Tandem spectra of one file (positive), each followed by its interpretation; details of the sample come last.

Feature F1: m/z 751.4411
strong (>30%): 145.1012 [C11H13+] 119.0856 [C9H11+] 111.0808 [C7H11O+] 107.0858 [C8H11+] 95.0861 [C7H11+] 93.0701 [C7H9+] 85.0653 [C5H9O+] 81.0705 [C6H9+]
medium (5-30%): 169.1223 [C10H17O2+] 105.0704 [C8H9+]
ID: Tentative composition C44H63O10+. Estimated probability 0.54. RT = 592 s

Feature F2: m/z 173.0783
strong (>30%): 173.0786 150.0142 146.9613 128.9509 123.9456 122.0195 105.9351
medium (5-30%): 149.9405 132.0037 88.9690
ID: Tentative composition C6H14NaO4+. A better scan would help confirm this. Some main peaks are unassigned, so the spectrum may be mixed. RT = 41 s

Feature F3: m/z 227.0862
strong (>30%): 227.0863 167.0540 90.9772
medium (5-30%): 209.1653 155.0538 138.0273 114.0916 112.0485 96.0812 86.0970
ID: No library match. No confident formula. RT = 39 s

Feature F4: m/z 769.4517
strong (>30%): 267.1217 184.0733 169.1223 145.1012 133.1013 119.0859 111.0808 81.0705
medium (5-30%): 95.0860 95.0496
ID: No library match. No confident formula. RT = 596 s

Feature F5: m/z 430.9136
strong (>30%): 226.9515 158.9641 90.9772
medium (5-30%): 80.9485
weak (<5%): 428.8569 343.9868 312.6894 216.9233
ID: Likely salt cluster ion: C6H6O12Na7+. Estimated probability 0.84. RT = 641 s

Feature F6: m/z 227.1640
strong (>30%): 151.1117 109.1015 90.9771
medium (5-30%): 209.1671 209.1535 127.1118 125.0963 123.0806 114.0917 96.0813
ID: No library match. No confident formula. Precursor loses H2O to 209.1535. RT = 286 s

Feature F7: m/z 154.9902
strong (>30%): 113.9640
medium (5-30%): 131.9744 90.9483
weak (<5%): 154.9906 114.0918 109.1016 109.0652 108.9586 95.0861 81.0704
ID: Likely iron adduct ion: FeC4H7N2O+. Estimated probability 0.92. RT = 635 s

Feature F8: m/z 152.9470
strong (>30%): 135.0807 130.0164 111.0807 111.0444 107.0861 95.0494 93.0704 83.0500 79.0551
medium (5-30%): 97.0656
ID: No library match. No confident formula. RT = 48 s

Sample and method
Acquired on: Q Exactive
Study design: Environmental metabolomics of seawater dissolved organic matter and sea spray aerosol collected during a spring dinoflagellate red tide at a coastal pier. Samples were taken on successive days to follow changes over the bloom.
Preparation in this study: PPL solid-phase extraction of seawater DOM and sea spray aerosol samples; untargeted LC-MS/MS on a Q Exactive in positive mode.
Dose: 1000 ng/mL
Material: brevetoxin and okadaic acid standard mix
Run type: standard
Setting: coastal pier, red tide bloom
Project: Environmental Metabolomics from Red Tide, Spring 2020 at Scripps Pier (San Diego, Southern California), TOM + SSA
Keywords: DOM, TOM, Environmental Metabolomics, Sea Spray Aerosols, Red Tide, Dinoflagelate
